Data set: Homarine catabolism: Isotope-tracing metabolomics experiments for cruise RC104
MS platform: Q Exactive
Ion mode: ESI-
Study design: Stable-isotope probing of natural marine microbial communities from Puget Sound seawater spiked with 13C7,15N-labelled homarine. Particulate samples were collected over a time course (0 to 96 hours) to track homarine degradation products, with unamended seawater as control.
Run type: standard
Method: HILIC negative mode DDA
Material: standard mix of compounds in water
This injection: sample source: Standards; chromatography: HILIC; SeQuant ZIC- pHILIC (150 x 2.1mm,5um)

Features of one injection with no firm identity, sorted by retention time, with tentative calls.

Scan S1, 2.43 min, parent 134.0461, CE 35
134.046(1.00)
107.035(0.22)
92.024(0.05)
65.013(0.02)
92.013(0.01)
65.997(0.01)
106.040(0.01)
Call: Precursor loses HCN to 107.035. Formula candidates: C4H8NO4- (8% of fragment height). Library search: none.

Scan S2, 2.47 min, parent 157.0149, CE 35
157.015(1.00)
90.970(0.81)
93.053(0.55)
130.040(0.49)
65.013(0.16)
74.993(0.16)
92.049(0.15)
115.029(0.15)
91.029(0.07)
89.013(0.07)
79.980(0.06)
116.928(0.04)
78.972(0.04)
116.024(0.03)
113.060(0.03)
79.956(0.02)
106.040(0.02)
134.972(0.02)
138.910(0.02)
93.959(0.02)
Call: By mass alone: 92.049 C6H6N-, 91.029 C5H3N2-. No confident formula. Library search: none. The spectrum may be mixed.

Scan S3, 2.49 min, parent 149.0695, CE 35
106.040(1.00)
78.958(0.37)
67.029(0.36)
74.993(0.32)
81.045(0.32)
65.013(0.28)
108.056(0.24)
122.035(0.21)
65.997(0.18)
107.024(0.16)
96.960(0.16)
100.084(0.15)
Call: By mass alone: 81.045 C4H5N2-, 67.029 C3H3N2-. No confident formula. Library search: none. The spectrum may be mixed.
